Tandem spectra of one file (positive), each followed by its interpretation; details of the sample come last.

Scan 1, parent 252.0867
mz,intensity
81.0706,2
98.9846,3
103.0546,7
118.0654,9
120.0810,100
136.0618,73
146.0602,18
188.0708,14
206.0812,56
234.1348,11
Precursor loses CH2O2 to 206.0812, CH2O2 + H2O to 188.0708. [M+H]+ of C12H13NO5, probably n-carboxyacetyl-d-phenylalanine, O=C(O)CC(=O)NC(Cc1ccccc1)C(=O)O. Likely class: Carboxylic acids and derivatives. Estimated probability 0.72. Collision energy 27.5.
Structure candidates for C12H13NO5 [M+H]+, most likely first: 0.72 n-carboxyacetyl-d-phenylalanine, O=C(O)CC(=O)NC(Cc1ccccc1)C(=O)O | 0.28 none of these

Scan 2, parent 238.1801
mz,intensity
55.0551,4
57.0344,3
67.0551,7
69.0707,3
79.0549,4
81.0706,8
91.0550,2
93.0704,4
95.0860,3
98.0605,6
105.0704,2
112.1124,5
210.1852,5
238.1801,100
Precursor loses CO to 210.1852. Tentative composition C14H24NO2+. Estimated probability 0.77. Collision energy 27.5.

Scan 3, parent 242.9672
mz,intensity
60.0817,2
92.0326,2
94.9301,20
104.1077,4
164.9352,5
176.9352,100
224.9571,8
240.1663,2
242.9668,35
Reads as inorganic or metal-containing ion. Estimated probability 0.80. Collision energy 27.5.

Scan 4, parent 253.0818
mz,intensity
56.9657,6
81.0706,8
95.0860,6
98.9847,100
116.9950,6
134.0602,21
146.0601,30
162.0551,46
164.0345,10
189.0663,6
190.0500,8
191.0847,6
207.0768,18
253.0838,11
Precursor loses CH2O2 to 207.0768. C11H13N2O5+; most likely C11H12N2O5 as [M+H]+. No structure assigned. Estimated probability 0.95. Collision energy 27.5.

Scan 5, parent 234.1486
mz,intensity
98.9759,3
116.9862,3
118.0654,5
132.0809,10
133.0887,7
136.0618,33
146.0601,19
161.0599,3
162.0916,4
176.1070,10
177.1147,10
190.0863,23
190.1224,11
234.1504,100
Ion formula C14H20NO2+; adduct and structure open. Estimated probability 0.95. Collision energy 27.5.

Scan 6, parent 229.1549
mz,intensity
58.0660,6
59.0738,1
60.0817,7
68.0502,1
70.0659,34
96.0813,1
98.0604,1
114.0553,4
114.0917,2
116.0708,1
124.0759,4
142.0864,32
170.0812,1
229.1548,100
Tentatively Tmap, CC(C(=O)N1CCCC1C(=O)[O-])[N+](C)(C)C (C11H21N2O3, [M]+). Likely class: Carboxylic acids and derivatives. Estimated probability 0.70. Collision energy 27.5.
Structure candidates for C11H20N2O3 [M]+, most likely first: 0.70 Tmap, CC(C(=O)N1CCCC1C(=O)[O-])[N+](C)(C)C | 0.30 none of these

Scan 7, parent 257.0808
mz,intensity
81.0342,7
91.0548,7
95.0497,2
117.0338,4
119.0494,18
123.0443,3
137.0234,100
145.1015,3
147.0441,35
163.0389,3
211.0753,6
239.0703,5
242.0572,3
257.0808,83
[M+H]+ of C15H12O4; probably isoliquiritigenin, O=C(C=Cc1ccc(O)cc1)c1ccc(O)cc1O or a near isomer. Likely class: Linear 1,3-diarylpropanoids. Estimated probability 0.87. Collision energy 27.5.
Structure candidates for C15H12O4 [M+H]+, most likely first: 0.42 isoliquiritigenin, O=C(C=Cc1ccc(O)cc1)c1ccc(O)cc1O | 0.12 Liquiritigenin, O=C1CC(c2ccc(O)cc2)Oc2cc(O)ccc21 | 0.46 none of these

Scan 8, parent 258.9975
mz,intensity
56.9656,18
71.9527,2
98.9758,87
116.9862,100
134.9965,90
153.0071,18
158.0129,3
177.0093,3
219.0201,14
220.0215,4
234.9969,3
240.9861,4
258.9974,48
Reads as inorganic or metal-containing ion. Estimated probability 0.80. Collision energy 27.5.

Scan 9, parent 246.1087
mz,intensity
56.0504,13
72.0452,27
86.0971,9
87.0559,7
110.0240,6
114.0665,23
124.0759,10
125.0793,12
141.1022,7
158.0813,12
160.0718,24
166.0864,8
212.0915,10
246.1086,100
Precursor loses C5H8O4 to 114.0665. Tentative composition C9H16N3O5+. Estimated probability 0.61. Collision energy 27.5.

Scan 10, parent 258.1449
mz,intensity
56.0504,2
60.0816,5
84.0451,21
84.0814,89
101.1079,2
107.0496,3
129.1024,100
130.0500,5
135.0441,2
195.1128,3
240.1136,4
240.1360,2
Precursor loses C5H7NO3 to 129.1024. C11H20N3O4+; most likely C11H19N3O4 as [M+H]+. No structure assigned. Likely class: Carboxylic acids and derivatives. Estimated probability 0.83. Collision energy 27.5.
Structure candidates, most likely first: 0.15 NC(CCC(=O)NC1CCCCNC1=O)C(=O)O as [M+H]+ (in silico) | 0.04 gamma-Glutamyllysine, NCCCCC(NC(=O)CCC(N)C(=O)O)C(=O)O as [M+H-H2O]+ | 0.03 4-amino-5-oxo-5-[(2-oxoazepan-3-yl)amino]pentanoic acid, NC(CCC(=O)O)C(=O)NC1CCCCNC1=O as [M+H]+ | 0.78 none of these

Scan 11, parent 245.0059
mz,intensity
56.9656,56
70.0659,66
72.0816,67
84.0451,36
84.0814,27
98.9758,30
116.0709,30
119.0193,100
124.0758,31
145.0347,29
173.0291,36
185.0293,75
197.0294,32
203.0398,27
No confident match or formula. Collision energy 27.5.

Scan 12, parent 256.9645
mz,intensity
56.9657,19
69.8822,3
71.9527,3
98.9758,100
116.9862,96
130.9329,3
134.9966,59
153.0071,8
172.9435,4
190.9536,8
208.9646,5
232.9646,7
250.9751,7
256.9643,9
Reads as inorganic or metal-containing ion. Estimated probability 0.80. Collision energy 27.5.

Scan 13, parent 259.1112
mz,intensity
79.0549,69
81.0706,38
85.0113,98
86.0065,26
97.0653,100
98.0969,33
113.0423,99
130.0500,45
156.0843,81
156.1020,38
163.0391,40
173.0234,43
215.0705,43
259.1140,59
Small ions: 156.1020 C8H14NO2+, 130.0500 C5H8NO3+, 98.0969 C6H12N+, 97.0653 C6H9O+. Collision energy 27.5.

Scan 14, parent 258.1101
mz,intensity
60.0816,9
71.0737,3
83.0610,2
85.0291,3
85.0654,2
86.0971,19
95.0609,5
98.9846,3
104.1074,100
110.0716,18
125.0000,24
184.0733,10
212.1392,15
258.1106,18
Small ions: 110.0716 C5H8N3+, 104.1074 C5H14NO+, 95.0609 C5H7N2+. Tentative formulas, best first: C8H21NO6P+, score 0.38. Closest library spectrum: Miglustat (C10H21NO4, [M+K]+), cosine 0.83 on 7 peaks; too weak to name it. Collision energy 27.5.

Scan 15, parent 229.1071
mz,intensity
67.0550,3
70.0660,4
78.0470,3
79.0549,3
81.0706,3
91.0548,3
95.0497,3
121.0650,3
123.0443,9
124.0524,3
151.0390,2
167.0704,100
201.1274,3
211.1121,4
C11H17O5+; most likely C11H16O5 as [M+H]+. No structure assigned. Estimated probability 0.89. Collision energy 27.5.
Structure candidates for C11H16O5 [M+H]+, most likely first: 0.45 3-(4-hydroxy-3,5-dimethoxyphenyl)propane-1,2-diol, COc1cc(CC(O)CO)cc(OC)c1O | 0.04 chlamydospordiol, COc1cc(=O)oc(C(C)C(C)O)c1CO | 0.51 none of these

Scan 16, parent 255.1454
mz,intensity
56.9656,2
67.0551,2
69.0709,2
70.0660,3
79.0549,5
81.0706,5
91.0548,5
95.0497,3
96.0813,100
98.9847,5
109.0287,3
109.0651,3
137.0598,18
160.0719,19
Tentative composition C11H19N4O3+. Estimated probability 0.68. Collision energy 27.5.
Structure candidates for C11H18N4O3 [M+H]+, most likely first: 0.26 Pimonidazole, O=[N+]([O-])c1nccn1CC(O)CN1CCCCC1 | 0.74 none of these

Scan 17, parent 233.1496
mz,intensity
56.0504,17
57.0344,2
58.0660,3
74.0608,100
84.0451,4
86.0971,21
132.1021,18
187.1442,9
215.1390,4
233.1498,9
C10H21N2O4+; most likely C10H20N2O4 as [M+H]+. No structure assigned. Likely class: Carboxylic acids and derivatives. Estimated probability 0.99. Collision energy 27.5.
Structure candidates for C10H20N2O4 [M+H]+, most likely first: 0.30 Threonylleucine, CC(C)CC(NC(=O)C(N)C(C)O)C(=O)O | 0.10 Thr-Ile, CCC(C)C(NC(=O)C(N)C(C)O)C(=O)O | 0.60 none of these

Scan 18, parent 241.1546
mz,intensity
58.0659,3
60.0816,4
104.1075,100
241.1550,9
Small ions: 104.1075 C5H14NO+. Tentative formulas, best first: C12H21N2O3+, score 0.84. If right, neutral C12H20N2O3, [M+H]+. Collision energy 27.5.

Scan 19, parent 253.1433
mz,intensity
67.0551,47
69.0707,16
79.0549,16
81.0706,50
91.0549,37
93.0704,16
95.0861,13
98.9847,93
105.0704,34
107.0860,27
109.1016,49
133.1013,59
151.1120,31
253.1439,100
Precursor loses C6H10O4 to 107.0860. Ion formula C14H21O4+; adduct and structure open. Estimated probability 0.99. Collision energy 27.5.

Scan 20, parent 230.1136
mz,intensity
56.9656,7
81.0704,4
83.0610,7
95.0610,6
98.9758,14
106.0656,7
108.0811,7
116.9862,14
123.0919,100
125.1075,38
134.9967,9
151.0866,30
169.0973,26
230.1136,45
Tentative composition C9H16N3O4+. Estimated probability 0.77. Collision energy 27.5.

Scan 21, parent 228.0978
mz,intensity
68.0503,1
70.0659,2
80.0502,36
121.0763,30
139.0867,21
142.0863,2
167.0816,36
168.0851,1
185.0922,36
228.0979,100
Precursor loses HNCO to 185.0922. C9H14N3O4+; most likely C9H13N3O4 as [M+H]+. No structure assigned. Estimated probability 0.86. Collision energy 27.5.

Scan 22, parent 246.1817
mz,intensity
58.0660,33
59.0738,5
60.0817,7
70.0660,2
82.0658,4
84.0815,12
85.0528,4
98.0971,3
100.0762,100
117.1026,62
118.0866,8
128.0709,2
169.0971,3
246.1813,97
C11H24N3O3+; most likely C11H24N3O3 as [M]+. No structure assigned. Likely class: Carboxylic acids and derivatives. Estimated probability 0.70. Collision energy 27.5.
Structure candidates for C11H24N3O3 [M]+, most likely first: 0.22 C[N+](C)(C)CC(=O)NCCCCC(N)C(=O)O | 0.12 C[N+](C)(C)CC(=O)NC(CCCCN)C(=O)O (in silico) | 0.66 none of these

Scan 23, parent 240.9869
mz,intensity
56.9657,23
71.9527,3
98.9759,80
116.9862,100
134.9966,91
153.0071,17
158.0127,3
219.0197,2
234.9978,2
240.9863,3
Reads as inorganic or metal-containing ion. Estimated probability 0.80. Collision energy 27.5.

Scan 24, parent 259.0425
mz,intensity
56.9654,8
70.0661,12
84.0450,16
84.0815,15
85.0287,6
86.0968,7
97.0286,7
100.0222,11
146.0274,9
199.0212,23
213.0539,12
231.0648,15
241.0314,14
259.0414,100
Precursor loses H2O to 241.0314, C2H4O2 to 199.0212. Small ions: 97.0286 C5H5O2+, 85.0287 C4H5O2+. Collision energy 27.5.

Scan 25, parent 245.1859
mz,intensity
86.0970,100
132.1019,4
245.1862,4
Tentatively Leucylleucine, CC(C)CC(N)C(=O)NC(CC(C)C)C(=O)O or a related isomer (C12H24N2O3, [M+H]+). Likely class: Carboxylic acids and derivatives. Estimated probability 0.53. Collision energy 27.5.
Structure candidates for C12H24N2O3 [M+H]+, most likely first: 0.53 Leucylleucine, CC(C)CC(N)C(=O)NC(CC(C)C)C(=O)O | 0.07 H-Leu-Ile-OH, CCC(C)C(NC(=O)C(N)CC(C)C)C(=O)O | 0.04 H-Ile-Leu-OH, CCC(C)C(N)C(=O)NC(CC(C)C)C(=O)O | 0.36 none of these

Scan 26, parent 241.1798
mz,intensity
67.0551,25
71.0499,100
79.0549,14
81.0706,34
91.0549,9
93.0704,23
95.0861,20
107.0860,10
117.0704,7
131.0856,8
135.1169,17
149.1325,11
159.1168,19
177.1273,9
C14H25O3+; most likely C14H24O3 as [M+H]+. No structure assigned. Estimated probability 0.87. Collision energy 27.5.
Structure candidates for C14H24O3 [M+H]+, most likely first: 0.21 methyl 12-methoxydodeca-9,11-dienoate, COC=CC=CCCCCCCCC(=O)OC | 0.79 none of these

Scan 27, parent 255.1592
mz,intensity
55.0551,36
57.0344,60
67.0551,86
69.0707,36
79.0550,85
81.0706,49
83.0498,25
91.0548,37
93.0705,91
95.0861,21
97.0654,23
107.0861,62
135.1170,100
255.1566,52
Small ions: 135.1170 C10H15+, 107.0861 C8H11+, 97.0654 C6H9O+, 95.0861 C7H11+, 91.0548 C7H7+. Collision energy 27.5.

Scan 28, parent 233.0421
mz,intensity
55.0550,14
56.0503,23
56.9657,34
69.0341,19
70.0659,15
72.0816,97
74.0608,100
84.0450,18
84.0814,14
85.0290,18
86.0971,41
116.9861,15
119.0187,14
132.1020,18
Small ions: 85.0290 C4H5O2+, 84.0814 C5H10N+. Collision energy 27.5.

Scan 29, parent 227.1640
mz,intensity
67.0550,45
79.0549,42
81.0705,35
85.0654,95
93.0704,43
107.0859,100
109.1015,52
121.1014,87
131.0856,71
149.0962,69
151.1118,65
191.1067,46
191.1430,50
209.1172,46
Precursor loses 2 H2O to 191.1430. C13H23O3+; most likely C13H22O3 as [M+H]+. No structure assigned. Estimated probability 0.77. Collision energy 27.5.

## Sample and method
Species named by the depositors: Wisteria sinensis
MS platform: Q Exactive
Project: Reference metabolome of Wisteria sinensis, several tissues, redundant spectra removed
